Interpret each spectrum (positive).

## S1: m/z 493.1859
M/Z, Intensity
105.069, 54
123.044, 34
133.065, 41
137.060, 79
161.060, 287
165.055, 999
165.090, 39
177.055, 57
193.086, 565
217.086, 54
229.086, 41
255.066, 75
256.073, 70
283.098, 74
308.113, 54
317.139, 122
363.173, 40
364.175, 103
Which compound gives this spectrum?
By mass alone: 137.060 C8H9O2+, 105.069 C8H9+. RT = 13.6 min

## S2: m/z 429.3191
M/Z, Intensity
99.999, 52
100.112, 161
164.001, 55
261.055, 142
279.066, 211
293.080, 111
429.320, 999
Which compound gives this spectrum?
Composition C22H46NaO6+; not identified further. This ion alone may not settle the call. RT = 13.6 min

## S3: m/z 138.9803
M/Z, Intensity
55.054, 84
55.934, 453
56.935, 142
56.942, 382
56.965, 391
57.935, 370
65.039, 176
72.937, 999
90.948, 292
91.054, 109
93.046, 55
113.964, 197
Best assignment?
Reads as inorganic or metal-containing ion. RT = 13.8 min

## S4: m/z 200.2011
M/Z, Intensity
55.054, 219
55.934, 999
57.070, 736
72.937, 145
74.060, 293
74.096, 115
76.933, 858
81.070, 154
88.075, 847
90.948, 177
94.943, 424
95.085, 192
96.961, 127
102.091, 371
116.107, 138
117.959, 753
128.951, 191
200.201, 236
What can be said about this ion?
Likely formula C12H25NO ([M+H]+, ion C12H26NO+). Much of the strong signal is not assigned to this ion. RT = 13.8 min

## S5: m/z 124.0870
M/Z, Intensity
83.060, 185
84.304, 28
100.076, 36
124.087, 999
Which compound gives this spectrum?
Composition C6H10N3+; not identified further. This scan alone may not settle the call. RT = 14.2 min.
Assigned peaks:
  83.060: C4H7N2+ (C2H3N lost)
  124.087: C6H10N3+ precursor

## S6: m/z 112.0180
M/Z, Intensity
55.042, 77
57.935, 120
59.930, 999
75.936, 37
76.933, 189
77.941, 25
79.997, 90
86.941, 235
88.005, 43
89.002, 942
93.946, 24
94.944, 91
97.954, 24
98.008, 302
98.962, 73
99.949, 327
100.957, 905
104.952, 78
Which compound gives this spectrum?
Reads as inorganic or metal-containing ion. RT = 14.3 min

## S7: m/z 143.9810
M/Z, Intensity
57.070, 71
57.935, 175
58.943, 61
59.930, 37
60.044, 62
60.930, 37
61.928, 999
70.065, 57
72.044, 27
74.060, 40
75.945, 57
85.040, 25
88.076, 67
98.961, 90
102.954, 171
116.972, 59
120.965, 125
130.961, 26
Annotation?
Reads as inorganic or metal-containing ion. RT = 14.4 min

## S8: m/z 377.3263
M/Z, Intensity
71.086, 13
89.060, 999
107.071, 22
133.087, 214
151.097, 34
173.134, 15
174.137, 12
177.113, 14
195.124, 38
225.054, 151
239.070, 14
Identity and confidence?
Likely formula C21H44O5 ([M+H]+, ion C21H45O5+). Class: Organooxygen compounds. This scan alone may not settle the call. RT = 14.5 min.
Chance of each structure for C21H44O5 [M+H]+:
  2-[2-[2-(2-tridecoxyethoxy)ethoxy]ethoxy]ethanol, CCCCCCCCCCCCCOCCOCCOCCOCCO 0.42
  2-[2-[2-[2-(11-methyldodecoxy)ethoxy]ethoxy]ethoxy]ethanol, CC(C)CCCCCCCCCCOCCOCCOCCOCCO 0.03
  other 0.55

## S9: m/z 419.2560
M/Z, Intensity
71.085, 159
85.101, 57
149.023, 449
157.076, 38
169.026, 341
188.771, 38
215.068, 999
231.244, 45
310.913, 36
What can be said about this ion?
Tentative composition C26H36NaO3+. This ion alone may not settle the call. RT = 14.5 min.
Assigned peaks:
  71.085: C5H11+
  85.101: C6H13+
  149.023: C8H5O3+
  169.026: C9H6NaO2+
  215.068: C11H12NaO3+

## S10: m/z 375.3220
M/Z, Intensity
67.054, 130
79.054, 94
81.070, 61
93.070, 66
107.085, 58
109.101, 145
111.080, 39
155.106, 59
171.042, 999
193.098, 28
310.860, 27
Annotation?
By mass alone: 155.106 C9H15O2+, 109.101 C8H13+, 107.085 C8H11+, 93.070 C7H9+, 81.070 C6H9+, 79.054 C6H7+, 67.054 C5H7+. RT = 14.6 min

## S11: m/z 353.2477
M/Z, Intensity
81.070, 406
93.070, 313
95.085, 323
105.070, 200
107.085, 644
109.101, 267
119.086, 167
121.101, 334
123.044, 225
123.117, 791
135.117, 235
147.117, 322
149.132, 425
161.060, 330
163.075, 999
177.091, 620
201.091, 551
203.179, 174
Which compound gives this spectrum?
Tentative composition C24H33O2+. RT = 14.6 min.
Assigned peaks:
  81.070: C6H9+
  93.070: C7H9+
  95.085: C7H11+
  105.070: C8H9+
  107.085: C8H11+
  109.101: C8H13+
  119.086: C9H11+
  121.101: C9H13+
  123.044: C7H7O2+
  123.117: C9H15+
  135.117: C10H15+
  147.117: C11H15+
  149.132: C11H17+
  161.060: C10H9O2+
  163.075: C10H11O2+
  177.091: C11H13O2+
  201.091: C13H13O2+
  203.179: C15H23+

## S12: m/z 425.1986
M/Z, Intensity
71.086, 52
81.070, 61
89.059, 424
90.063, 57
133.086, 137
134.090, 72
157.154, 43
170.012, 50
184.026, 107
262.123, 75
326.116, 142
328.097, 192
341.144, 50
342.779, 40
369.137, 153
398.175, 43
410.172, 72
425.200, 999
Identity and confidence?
By mass alone: 133.086 C6H13O3+, 89.059 C4H9O2+, 81.070 C6H9+, 71.086 C5H11+. RT = 14.8 min

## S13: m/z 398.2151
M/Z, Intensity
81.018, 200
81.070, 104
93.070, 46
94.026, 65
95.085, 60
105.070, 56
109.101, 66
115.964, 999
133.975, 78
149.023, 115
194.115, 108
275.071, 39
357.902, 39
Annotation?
By mass alone: 109.101 C8H13+, 105.070 C8H9+, 95.085 C7H11+, 81.070 C6H9+. RT = 14.9 min

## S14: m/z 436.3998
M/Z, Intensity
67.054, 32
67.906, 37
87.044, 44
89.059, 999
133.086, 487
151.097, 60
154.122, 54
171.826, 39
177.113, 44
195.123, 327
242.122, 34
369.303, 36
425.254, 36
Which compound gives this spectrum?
Tentatively 2-[2-[2-(2-hexadecoxyethoxy)ethoxy]ethoxy]ethanol, CCCCCCCCCCCCCCCCOCCOCCOCCOCCO or a related isomer (C24H50O5, [M+NH4]+). Class: Organooxygen compounds. RT = 15.0 min.
Assigned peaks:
  87.044: C4H7O2+
  151.097: C6H15O4+
  154.122: C9H16NO+
  195.123: C8H19O5+
Chance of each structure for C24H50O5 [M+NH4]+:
  2-[2-[2-(2-hexadecoxyethoxy)ethoxy]ethoxy]ethanol, CCCCCCCCCCCCCCCCOCCOCCOCCOCCO 0.70
  other 0.30

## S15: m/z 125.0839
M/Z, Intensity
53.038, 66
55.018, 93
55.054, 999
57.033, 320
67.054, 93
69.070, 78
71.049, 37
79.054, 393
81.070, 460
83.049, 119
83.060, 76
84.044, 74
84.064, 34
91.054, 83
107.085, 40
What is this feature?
By mass alone: 84.044 C4H6NO+, 83.060 C4H7N2+, 83.049 C5H7O+, 81.070 C6H9+, 79.054 C6H7+, 69.070 C5H9+, 67.054 C5H7+, 57.033 C3H5O+, 55.054 C4H7+, 55.018 C3H3O+, 53.038 C4H5+. RT = 15.3 min

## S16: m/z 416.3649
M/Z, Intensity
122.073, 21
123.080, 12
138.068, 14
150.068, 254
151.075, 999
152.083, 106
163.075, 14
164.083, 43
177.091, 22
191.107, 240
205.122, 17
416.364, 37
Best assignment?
Formula candidates: C24H51NO2P+ 0.14. By mass alone: 151.075 C9H11O2+. RT = 15.3 min

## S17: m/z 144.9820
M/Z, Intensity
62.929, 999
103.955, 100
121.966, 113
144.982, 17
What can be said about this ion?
Reads as inorganic or metal-containing ion. RT = 15.4 min

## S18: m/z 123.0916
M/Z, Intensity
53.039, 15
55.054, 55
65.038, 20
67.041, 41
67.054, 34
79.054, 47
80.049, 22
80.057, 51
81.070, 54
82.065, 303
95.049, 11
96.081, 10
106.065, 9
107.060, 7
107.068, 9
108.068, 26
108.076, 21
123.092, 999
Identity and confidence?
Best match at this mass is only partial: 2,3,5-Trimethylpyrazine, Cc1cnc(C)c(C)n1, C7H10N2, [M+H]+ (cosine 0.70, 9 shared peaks). Formula candidates: C7H11N2+ 0.87. If right, neutral C7H10N2, [M+H]+. Assuming C7H11N2+: main product ions: 82.065 C5H8N+, 81.070 C6H9+, 80.049 C5H6N+, 79.054 C6H7+, 67.054 C5H7+, 65.038 C5H5+, 55.054 C4H7+, 53.039 C4H5+. RT = 15.4 min

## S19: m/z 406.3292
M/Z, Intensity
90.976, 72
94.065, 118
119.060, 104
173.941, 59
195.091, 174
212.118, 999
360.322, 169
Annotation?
Tentative composition C23H45NNaO3+. This ion alone may not settle the call. RT = 15.5 min

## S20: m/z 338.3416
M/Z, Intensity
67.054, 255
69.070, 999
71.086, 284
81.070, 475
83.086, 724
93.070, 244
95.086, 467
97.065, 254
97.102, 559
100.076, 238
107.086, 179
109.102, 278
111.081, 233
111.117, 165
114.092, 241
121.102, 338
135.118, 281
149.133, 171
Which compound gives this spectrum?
Probably FA 22:1 amide, C22H43NO, as [M+H]+. RT = 15.6 min.
Assigned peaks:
  67.054: C5H7+
  69.070: C5H9+
  71.086: C5H11+
  81.070: C6H9+
  83.086: C6H11+
  93.070: C7H9+
  95.086: C7H11+
  97.065: C6H9O+
  97.102: C7H13+
  100.076: C5H10NO+
  107.086: C8H11+
  109.102: C8H13+
  111.081: C7H11O+
  111.117: C8H15+
  114.092: C6H12NO+
  121.102: C9H13+
  135.118: C10H15+

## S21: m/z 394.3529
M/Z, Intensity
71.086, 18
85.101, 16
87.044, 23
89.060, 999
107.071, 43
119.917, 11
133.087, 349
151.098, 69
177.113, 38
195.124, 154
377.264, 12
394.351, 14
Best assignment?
By mass alone: 151.098 C7H11N4+, 89.060 C4H9O2+. RT = 15.6 min

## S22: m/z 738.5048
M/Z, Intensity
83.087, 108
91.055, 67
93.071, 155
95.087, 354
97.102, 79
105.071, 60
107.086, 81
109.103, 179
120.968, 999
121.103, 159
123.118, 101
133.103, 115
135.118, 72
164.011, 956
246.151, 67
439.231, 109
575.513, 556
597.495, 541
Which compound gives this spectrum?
Likely formula C39H74NO8P ([M+Na]+, ion C39H74NNaO8P+). RT = 15.8 min

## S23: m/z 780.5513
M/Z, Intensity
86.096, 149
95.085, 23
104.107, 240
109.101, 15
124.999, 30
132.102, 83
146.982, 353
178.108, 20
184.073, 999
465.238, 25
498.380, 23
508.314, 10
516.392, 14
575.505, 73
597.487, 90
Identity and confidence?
Probably PC 36:5, C44H78NO8P, as [M+H]+. RT = 15.8 min.
Assigned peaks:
  86.096: C5H12N+
  104.107: C5H14NO+
  132.102: C6H14NO2+
  184.073: C5H15NO4P+

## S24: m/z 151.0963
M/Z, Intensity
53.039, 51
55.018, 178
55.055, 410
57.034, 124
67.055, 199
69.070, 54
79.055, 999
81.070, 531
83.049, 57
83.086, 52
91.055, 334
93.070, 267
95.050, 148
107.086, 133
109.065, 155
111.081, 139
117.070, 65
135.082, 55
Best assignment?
Likely formula C6H14O4 ([M+H]+, ion C6H15O4+). RT = 15.9 min.
Assigned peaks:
  53.039: C4H5+ (C2H10O4 lost)
  55.018: C3H3O+ (C3H12O3 lost)
  55.055: C4H7+ (C2H8O4 lost)
  57.034: C3H5O+ (C3H10O3 lost)
  67.055: C5H7+ (CH8O4 lost)
  69.070: C5H9+ (CH6O4 lost)
  79.055: C6H7+ (H8O4 lost)
  83.049: C5H7O+ (CH8O3 lost)

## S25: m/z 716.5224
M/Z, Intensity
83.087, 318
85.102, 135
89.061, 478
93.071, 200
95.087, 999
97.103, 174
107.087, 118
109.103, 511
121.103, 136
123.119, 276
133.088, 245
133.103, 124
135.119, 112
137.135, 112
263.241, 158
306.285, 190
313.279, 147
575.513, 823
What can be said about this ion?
Composition C39H75NO8P+; not identified further. RT = 16.1 min

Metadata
Species: Piper
MS platform: Orbitrap ID-X
Preparation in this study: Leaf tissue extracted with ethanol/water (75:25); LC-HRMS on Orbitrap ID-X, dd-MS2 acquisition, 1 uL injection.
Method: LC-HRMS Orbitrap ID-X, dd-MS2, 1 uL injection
Material: leaf
Extract: ethanol/water 75:25
Dataset: Piper Plants LC-HRMS Screening
